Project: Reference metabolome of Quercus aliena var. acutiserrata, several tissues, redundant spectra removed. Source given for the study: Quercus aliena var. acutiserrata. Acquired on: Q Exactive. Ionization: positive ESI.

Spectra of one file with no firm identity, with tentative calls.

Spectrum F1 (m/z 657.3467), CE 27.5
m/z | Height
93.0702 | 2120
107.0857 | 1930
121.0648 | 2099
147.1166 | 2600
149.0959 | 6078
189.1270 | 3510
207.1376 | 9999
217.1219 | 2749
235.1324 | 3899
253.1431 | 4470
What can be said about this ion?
By mass alone: 149.0959 C10H13O+, 147.1166 C11H15+, 93.0702 C7H9+. Formula candidates: C33H53O13+ (score 0.77, explains 100%). If right, neutral C33H52O13, [M+H]+.

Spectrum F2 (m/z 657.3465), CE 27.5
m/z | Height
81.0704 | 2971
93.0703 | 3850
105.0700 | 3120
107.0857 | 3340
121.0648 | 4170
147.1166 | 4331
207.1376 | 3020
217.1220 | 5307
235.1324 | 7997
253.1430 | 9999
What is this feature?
Main product ions: 253.1430 C14H21O4+, 235.1324 C14H19O3+, 217.1220 C14H17O2+, 147.1166 C11H15+. Ion formula probably C33H53O13+.

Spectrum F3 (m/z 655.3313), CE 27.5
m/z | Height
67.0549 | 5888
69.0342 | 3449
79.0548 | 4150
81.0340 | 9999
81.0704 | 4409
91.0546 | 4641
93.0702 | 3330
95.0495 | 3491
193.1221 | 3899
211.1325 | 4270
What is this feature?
Ion formula probably C33H51O13+.

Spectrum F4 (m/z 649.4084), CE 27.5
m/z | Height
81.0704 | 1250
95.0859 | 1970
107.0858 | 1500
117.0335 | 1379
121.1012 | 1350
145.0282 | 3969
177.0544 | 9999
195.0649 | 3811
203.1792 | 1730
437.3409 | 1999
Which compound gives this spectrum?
[M+H]+ of C40H56O7; a weak lead is Eucalyptolic acid, COc1cc(C=CC(=O)OC2C(O)CC3(C)C(CCC4(C)C3CC=C3C5CC(C)(C)CCC5(C(=O)O)CCC34C)C2(C)C)ccc1O or something close to it. Class: Prenol lipids.

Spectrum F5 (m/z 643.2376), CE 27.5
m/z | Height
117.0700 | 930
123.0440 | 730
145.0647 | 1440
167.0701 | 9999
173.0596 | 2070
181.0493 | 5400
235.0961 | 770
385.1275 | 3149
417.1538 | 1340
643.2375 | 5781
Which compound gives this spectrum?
C33H39O13+; most likely C33H38O13 as [M+H]+. No structure assigned. Class: Furanoid lignans.

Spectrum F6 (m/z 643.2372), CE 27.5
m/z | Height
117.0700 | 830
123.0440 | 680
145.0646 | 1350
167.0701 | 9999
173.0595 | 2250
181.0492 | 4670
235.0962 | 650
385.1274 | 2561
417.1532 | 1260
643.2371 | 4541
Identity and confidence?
Assigned ions: 181.0492 C9H9O4+, 167.0701 C9H11O3+. C33H39O13+; most likely C33H38O13 as [M+H]+. No structure assigned. Class: Furanoid lignans.

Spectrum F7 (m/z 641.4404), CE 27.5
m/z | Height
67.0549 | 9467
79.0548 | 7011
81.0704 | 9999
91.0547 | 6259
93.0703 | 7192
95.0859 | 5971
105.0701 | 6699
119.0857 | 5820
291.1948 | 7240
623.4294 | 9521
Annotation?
By mass alone: 93.0703 C7H9+, 81.0704 C6H9+, 79.0548 C6H7+.

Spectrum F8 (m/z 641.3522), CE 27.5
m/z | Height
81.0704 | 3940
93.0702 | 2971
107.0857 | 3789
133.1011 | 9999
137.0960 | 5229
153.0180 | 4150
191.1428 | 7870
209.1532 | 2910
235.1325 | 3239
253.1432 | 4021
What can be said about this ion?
Ion formula probably C33H53O12+.
